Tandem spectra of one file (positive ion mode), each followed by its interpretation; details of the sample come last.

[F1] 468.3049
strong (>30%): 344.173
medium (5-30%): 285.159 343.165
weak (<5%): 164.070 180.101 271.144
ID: Best ion formula, uncertain: C24H42N3O6+. This scan alone may not settle the call. Some main peaks are unassigned, so the spectrum may be mixed. tR 3.9 min.

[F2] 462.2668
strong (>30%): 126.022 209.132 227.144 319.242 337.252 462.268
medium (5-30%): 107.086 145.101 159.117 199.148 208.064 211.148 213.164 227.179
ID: Best ion formula, uncertain: C26H40NO4S+. Confidence 0.64. tR 4.2 min.
Assigned peaks: 107.086 C8H11+; 126.022 C2H8NO3S+; 145.101 C11H13+; 159.117 C12H15+; 199.148 C15H19+; 208.064 C7H14NO4S+; 209.132 C16H17+; 211.148 C16H19+; 213.164 C16H21+; 227.144 C16H19O+; 227.179 C17H23+; 319.242 C24H31+; 337.252 C24H33O+; 462.268 C26H40NO4S+ precursor

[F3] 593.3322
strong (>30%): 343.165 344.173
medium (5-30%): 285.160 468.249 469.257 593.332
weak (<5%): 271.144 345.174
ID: Ion C33H45N4O6+, likely [M+H]+ of C33H44N4O6; structure open. Likely class: Tetrapyrroles and derivatives. Confidence 0.74. tR 3.9 min.
Possible structures for C33H44N4O6 [M+H]+ (probability): 16% CCC1=C(C)C(Cc2[nH]c(C=C3N=C(CC4NC(=O)C(C)C4CC)C(C)=C3CCC(=O)O)c(CCC(=O)O)c2C)NC1=O (in silico); 84% not listed
Assigned peaks: 285.160 C17H21N2O2+; 343.165 C19H23N2O4+; 344.173 C19H24N2O4+•; 468.249 C26H34N3O5+; 593.332 C33H45N4O6+ precursor

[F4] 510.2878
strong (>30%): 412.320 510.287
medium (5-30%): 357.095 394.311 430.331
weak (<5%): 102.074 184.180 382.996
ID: Best ion formula, uncertain: C27H44NO6S+. Likely class: Steroids and steroid derivatives. Confidence 0.69. tR 3.8 min.
Assigned peaks: 412.320 C27H42NO2+ (H2O4S lost); 430.331 C27H44NO3+ (SO3 lost); 510.287 C27H44NO6S+ precursor

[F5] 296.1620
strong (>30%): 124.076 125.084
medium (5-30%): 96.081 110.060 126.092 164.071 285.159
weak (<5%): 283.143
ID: Tentative formulas, best first: C12H27NO5P+, score 0.65. The first would be C12H26NO5P as [M+H]+. If C12H27NO5P+: assigned ions: 164.071 C9H10NO2+, 126.092 C7H12NO+, 124.076 C7H10NO+, 110.060 C6H8NO+, 96.081 C6H10N+. tR 3.9 min.

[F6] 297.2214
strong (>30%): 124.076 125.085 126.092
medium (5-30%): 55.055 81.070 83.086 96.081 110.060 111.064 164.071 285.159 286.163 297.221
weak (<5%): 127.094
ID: Best ion formula, uncertain: C21H29O+. This scan alone may not settle the call. Some main peaks are unassigned, so the spectrum may be mixed. tR 3.8 min.

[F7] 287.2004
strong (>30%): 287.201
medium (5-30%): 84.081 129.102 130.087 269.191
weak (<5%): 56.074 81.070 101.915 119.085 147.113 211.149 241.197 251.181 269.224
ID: Losses from the precursor: H2O to 269.191, 2 H2O to 251.181. Fragments with one fitting formula: 119.085 C9H11+, 84.081 C5H10N+, 81.070 C6H9+. Often a marker: 84.081 (lysine or pipecolate immonium); isomers are possible. tR 3.7 min.

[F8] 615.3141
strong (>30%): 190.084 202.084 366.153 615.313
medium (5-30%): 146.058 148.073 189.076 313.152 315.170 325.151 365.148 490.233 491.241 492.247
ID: [M+Na]+ of C33H44N4O6; best candidate, uncertain: Urobilinogen, CCC1=C(C)C(Cc2[nH]c(Cc3[nH]c(CC4NC(=O)C(C)=C4CC)c(C)c3CCC(=O)O)c(CCC(=O)O)c2C)NC1=O. Likely class: Tetrapyrroles and derivatives. Confidence 0.63. tR 3.9 min.
Possible structures for C33H44N4O6 [M+Na]+ (probability): 63% Urobilinogen, CCC1=C(C)C(Cc2[nH]c(Cc3[nH]c(CC4NC(=O)C(C)=C4CC)c(C)c3CCC(=O)O)c(CCC(=O)O)c2C)NC1=O; 4% CCC1=C(C)C(Cc2[nH]c(Cc3[nH]c(CC4NC(=O)C(CC)=C4C)c(C)c3CCC(=O)O)c(CCC(=O)O)c2C)NC1=O; 33% not listed
Assigned peaks: 146.058 C7H9NNaO+; 148.073 C7H11NNaO+; 189.076 C8H13O5+; 190.084 C9H13NNaO2+; 202.084 C10H13NNaO2+; 315.170 C18H23N2O3+; 366.153 C16H22N4O6+•; 615.313 C33H44N4NaO6+ precursor

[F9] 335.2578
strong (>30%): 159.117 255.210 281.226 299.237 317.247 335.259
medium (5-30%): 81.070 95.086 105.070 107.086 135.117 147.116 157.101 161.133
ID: [M+H]+ of C21H34O3; a weak lead is 11-Keto-pregnanediol, CC(O)C1CCC2C3CCC4CC(O)CCC4(C)C3C(=O)CC12C or something close to it. Likely class: Steroids and steroid derivatives. Confidence 0.63. tR 3.8 min.
Assigned peaks: 81.070 C6H9+; 95.086 C7H11+; 105.070 C8H9+; 107.086 C8H11+; 135.117 C10H15+; 147.116 C11H15+; 157.101 C12H13+; 159.117 C12H15+; 161.133 C12H17+; 255.210 C19H27+ (C2H8O3 lost); 281.226 C21H29+ (3 H2O lost); 299.237 C21H31O+ (2 H2O lost); 317.247 C21H33O2+ (H2O lost); 335.259 C21H35O3+ precursor

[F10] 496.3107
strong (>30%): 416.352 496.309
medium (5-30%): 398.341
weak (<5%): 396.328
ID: Best ion formula, uncertain: C27H46NO5S+. This ion alone may not settle the call. Confidence 0.56. tR 4.0 min.
Assigned peaks: 398.341 C27H44NO+ (H2O4S lost); 416.352 C27H46NO2+ (SO3 lost); 496.309 C27H46NO5S+ precursor

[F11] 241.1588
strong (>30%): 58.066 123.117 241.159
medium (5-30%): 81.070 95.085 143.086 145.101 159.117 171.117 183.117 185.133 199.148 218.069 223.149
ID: Losses from the precursor: H2O to 223.149, C2H2O to 199.148. Fragments with one fitting formula: 171.117 C13H15+, 159.117 C12H15+, 145.101 C11H13+, 143.086 C11H11+, 123.117 C9H15+, 95.085 C7H11+, 81.070 C6H9+. tR 3.8 min.

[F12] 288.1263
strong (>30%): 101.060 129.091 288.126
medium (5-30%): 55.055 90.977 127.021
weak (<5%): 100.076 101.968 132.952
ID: Tentative formulas, best first: C13H22NO4S+, score 0.80. The first would be C13H21NO4S as [M+H]+. If C13H22NO4S+: fragment formulas: 129.091 C7H13O2+, 127.021 C6H7OS+, 101.060 C5H9O2+, 100.076 C5H10NO+, 55.055 C4H7+. tR 4.0 min.

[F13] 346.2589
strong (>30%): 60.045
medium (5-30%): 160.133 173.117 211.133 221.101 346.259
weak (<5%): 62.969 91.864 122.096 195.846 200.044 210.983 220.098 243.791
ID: Best ion formula, uncertain: C18H36NO5+. This scan alone may not settle the call. Confidence 0.83. tR 3.8 min.
Assigned peaks: 60.045 C2H6NO+; 160.133 C8H18NO2+; 173.117 C9H17O3+; 346.259 C18H36NO5+ precursor

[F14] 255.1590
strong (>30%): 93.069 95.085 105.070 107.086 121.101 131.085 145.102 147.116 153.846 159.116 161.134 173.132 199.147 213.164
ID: Ion C14H23O4+, likely [M+H]+ of C14H22O4; structure open. This scan alone may not settle the call. Confidence 0.74. tR 3.7 min.
Assigned peaks: 93.069 C7H9+; 95.085 C7H11+; 105.070 C8H9+; 107.086 C8H11+; 121.101 C9H13+; 131.085 C10H11+; 145.102 C11H13+; 147.116 C11H15+; 159.116 C12H15+ (C2H8O4 lost); 173.132 C13H17+ (CH6O4 lost)

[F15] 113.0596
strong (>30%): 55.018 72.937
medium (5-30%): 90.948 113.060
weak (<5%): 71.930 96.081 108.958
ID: Composition C6H9O2+; not identified further. This scan alone may not settle the call. Confidence 0.97. tR 3.6 min.
Possible structures for C6H10O3 [M+H-H2O]+ (probability): 8% 2-hydroxypropyl prop-2-enoate, C=CC(=O)OCC(C)O; 3% 3-hydroxypropyl prop-2-enoate, C=CC(=O)OCCCO; 89% not listed
Assigned peaks: 55.018 C3H3O+ (C3H6O lost); 113.060 C6H9O2+ precursor

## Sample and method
Source given for the study: environmental samples
MS platform: Q Exactive
Method: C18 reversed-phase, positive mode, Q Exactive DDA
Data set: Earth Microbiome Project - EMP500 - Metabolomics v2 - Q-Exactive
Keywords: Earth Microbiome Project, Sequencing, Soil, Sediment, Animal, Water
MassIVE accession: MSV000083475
